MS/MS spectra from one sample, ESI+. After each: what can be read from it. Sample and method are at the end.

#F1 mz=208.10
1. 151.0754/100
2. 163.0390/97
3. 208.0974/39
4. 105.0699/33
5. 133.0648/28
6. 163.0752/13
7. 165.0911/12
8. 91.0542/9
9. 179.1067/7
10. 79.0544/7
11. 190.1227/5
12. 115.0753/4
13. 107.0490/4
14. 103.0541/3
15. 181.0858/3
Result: Unassigned. tR 190 s.

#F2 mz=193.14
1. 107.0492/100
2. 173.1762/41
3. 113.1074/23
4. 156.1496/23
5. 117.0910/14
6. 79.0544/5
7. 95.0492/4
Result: No confident match or formula. tR 191 s.

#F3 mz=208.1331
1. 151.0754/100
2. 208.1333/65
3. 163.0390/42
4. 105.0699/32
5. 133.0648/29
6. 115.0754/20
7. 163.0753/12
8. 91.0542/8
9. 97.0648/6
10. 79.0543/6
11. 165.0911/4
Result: Fragments with one fitting formula: 105.0699 C8H9+, 91.0542 C7H7+, 79.0543 C6H7+. tR 192 s.

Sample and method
Source given for the study: environmental samples
Instrument: Q Exactive
Preparation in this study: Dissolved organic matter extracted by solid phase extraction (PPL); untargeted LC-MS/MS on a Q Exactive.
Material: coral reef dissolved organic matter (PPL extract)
Extract: solid phase extraction PPL
Setting: coral reef incubation experiment
Study: Coral reef DOM - REACTOME Hawaii 2017
MassIVE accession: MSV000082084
